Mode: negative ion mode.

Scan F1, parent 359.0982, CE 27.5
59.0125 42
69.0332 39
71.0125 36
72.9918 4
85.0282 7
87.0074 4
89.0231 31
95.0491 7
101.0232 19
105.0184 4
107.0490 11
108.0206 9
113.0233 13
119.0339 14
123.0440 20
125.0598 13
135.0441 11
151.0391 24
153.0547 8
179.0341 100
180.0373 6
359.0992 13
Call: C15H19O10-; most likely C15H20O10 as [M-H]-. No structure assigned.

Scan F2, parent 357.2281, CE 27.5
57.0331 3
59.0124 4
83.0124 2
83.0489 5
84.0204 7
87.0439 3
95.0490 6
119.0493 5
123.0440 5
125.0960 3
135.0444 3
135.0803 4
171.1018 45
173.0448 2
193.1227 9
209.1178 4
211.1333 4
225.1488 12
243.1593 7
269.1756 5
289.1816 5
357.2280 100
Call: Ion formula probably C19H33O6-. This spectrum alone may not be enough to confirm it.

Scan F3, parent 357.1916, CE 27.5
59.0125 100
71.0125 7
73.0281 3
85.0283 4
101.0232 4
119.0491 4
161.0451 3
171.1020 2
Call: Ion formula probably C18H29O7-. This spectrum alone may not be enough to confirm it.

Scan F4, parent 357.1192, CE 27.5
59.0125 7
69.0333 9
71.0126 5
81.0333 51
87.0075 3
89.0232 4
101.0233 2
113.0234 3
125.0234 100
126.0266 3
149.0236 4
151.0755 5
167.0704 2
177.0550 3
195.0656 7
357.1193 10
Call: Ion formula C16H21O9-; adduct and structure open.

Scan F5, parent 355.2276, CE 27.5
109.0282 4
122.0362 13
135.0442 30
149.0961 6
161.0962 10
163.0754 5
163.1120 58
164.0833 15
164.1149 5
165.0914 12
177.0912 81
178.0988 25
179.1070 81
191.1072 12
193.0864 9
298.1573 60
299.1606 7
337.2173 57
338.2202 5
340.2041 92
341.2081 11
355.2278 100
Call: Losses from the precursor: H2O to 337.2173. Low-mass fragments fit 122.0362 C5H4N3O-.

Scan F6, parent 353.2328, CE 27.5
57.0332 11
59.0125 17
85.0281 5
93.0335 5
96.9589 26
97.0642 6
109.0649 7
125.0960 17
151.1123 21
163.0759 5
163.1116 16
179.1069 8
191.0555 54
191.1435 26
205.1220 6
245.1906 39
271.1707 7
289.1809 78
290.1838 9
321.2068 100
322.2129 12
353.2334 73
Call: C20H33O5-; most likely C20H34O5 as [M-H]-. No structure assigned. Estimated probability 0.72.
Fragment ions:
151.1123: C10H15O-
163.0759: C10H11O2-
245.1906: C17H25O-
271.1707: C18H23O2-
289.1809: C18H25O3-
321.2068: C19H29O4-
353.2334: C20H33O5- precursor

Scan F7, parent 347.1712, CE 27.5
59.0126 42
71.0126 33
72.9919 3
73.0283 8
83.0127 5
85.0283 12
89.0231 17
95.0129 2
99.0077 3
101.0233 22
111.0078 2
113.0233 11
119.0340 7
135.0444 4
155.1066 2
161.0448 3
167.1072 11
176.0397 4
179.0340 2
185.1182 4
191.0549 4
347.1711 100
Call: Losses from the precursor: C6H10O5 to 185.1182, C6H12O6 to 167.1072.

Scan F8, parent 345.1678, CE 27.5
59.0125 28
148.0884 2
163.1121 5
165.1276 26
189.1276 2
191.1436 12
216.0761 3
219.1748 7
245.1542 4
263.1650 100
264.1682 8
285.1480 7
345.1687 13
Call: Unassigned.

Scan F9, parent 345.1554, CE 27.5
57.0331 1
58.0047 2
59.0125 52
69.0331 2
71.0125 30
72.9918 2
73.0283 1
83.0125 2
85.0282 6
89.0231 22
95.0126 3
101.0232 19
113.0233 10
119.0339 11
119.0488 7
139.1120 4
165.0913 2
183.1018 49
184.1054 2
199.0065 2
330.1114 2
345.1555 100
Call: Ion formula probably C16H25O8-. This spectrum alone may not be enough to confirm it.

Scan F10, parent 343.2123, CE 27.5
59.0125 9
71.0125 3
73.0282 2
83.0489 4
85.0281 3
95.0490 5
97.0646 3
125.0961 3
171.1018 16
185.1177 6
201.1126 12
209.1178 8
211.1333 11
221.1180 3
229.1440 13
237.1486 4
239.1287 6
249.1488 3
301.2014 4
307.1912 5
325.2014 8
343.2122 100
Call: The ion at 171.1018 would be the monomer if this is a proton-bound dimer. Losses from the precursor: H2O to 325.2014, 2 H2O to 307.1912, C2H2O to 301.2014.

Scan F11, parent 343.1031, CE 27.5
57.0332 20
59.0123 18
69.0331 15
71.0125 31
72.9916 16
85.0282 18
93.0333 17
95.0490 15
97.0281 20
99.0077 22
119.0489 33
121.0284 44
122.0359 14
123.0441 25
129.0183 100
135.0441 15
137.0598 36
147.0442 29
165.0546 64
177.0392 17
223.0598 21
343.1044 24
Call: Low-mass fragments fit 122.0359 C5H4N3O-.

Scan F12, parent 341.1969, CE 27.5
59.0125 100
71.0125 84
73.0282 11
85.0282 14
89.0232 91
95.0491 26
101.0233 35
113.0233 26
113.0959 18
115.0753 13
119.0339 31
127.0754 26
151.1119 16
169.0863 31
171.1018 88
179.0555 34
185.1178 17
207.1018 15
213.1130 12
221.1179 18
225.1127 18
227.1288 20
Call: Ion formula probably C18H29O6-. This spectrum alone may not be enough to confirm it.

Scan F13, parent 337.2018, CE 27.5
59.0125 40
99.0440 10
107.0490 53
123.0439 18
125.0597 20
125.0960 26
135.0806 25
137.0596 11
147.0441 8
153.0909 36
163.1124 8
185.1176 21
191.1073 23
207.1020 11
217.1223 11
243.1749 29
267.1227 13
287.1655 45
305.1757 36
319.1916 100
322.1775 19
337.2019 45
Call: Losses from the precursor: H2O to 319.1916, CH4O to 305.1757.

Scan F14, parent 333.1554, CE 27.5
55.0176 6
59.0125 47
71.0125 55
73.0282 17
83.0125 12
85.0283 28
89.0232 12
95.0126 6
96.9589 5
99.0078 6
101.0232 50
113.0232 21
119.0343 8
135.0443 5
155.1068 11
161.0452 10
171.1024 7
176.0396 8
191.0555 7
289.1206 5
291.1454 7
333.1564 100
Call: Ion formula probably C15H25O8-. This spectrum alone may not be enough to confirm it.

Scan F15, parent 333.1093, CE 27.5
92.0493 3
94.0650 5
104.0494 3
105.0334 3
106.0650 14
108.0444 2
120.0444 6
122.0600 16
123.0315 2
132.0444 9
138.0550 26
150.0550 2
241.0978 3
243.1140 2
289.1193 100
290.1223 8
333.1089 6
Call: Losses from the precursor: CO2 to 289.1193. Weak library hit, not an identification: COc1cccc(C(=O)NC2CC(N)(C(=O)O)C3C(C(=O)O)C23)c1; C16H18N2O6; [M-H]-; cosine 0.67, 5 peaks.

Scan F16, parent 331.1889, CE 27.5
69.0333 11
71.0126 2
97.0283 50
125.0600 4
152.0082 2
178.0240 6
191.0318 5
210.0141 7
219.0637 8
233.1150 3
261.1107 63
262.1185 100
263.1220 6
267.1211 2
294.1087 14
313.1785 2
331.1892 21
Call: Unknown.

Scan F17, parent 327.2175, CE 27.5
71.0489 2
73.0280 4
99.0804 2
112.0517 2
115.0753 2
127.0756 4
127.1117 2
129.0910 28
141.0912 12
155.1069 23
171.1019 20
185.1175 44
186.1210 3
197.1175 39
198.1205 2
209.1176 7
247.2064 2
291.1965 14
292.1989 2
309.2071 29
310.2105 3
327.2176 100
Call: Losses from the precursor: H2O to 309.2071, 2 H2O to 291.1965. Low-mass fragments fit 112.0517 C4H6N3O-.

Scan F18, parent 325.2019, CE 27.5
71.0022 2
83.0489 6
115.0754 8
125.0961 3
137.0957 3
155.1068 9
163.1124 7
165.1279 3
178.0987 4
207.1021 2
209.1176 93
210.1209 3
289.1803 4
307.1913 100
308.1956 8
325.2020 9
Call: Ion formula probably C18H29O5-. This spectrum alone may not be enough to confirm it. Estimated probability 0.68.
Fragment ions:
163.1124: C11H15O-
307.1913: C18H27O4-
325.2020: C18H29O5- precursor

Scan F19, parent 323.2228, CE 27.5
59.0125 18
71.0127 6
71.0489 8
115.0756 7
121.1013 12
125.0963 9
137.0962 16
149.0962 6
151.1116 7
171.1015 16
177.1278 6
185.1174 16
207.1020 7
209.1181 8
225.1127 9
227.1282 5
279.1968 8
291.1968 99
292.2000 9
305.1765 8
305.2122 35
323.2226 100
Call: Ion formula probably C19H31O4-. This spectrum alone may not be enough to confirm it. Estimated probability 0.63.
Fragment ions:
209.1181: C12H17O3-
279.1968: C17H27O3-
291.1968: C18H27O3-
305.2122: C19H29O3-
323.2226: C19H31O4- precursor

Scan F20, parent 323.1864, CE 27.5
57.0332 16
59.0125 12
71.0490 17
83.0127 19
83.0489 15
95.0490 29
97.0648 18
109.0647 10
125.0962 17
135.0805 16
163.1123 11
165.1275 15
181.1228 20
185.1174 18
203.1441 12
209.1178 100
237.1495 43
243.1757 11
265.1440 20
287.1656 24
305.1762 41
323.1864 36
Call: Ion formula probably C18H27O5-. This spectrum alone may not be enough to confirm it. Estimated probability 0.55.
Fragment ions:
163.1123: C11H15O-
203.1441: C14H19O-
209.1178: C12H17O3-
237.1495: C14H21O3-
243.1757: C17H23O-
287.1656: C18H23O3-
305.1762: C18H25O4-
323.1864: C18H27O5- precursor

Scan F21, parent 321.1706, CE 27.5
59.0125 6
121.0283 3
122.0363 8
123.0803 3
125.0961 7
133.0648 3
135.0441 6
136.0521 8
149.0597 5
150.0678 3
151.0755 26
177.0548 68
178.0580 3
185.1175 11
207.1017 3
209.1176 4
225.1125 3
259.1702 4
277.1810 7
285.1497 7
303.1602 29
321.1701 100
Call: Losses from the precursor: H2O to 303.1602, 2 H2O to 285.1497. Low-mass fragments fit 122.0363 C5H4N3O-.

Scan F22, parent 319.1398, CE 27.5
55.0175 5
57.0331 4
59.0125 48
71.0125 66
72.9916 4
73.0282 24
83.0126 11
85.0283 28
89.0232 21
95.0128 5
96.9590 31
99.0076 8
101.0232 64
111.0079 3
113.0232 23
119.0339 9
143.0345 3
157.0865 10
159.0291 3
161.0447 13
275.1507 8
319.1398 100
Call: Losses from the precursor: CO2 to 275.1507, C6H10O5 to 157.0865.

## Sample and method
Species named by the depositors: Lonicera japonica
MS platform: Q Exactive
Study: Reference metabolome of Lonicera japonica, several tissues, redundant spectra removed
